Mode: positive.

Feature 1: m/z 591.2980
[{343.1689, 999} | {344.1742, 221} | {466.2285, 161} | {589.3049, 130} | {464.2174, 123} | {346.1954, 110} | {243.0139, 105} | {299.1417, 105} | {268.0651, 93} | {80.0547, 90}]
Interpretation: Unknown. tR 4.8 min.

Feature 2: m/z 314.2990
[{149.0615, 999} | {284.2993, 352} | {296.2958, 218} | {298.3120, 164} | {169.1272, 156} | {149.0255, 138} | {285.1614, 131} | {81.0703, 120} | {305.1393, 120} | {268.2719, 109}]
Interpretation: Fragments with one fitting formula: 81.0703 C6H9+. tR 6.1 min.

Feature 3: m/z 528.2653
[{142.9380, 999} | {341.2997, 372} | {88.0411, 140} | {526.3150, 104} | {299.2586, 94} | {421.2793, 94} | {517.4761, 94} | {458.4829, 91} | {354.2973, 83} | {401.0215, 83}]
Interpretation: Unassigned. tR 5.6 min.

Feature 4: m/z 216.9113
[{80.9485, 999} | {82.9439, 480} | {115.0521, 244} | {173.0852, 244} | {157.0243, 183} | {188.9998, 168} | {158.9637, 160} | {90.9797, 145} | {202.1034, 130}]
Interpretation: Reads as inorganic or metal-containing ion. A better scan would help confirm this. tR 9.9 min.

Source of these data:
Sample origin: Homo sapiens
Mass spectrometer: impact
Method: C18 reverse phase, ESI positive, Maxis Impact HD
Clinical group: healthy
Time: day 12
Extract: ethanol-water (9:1)
Material: feces
Study: Malawi Legume Study
Tags: Stool, metabolomics
Accession: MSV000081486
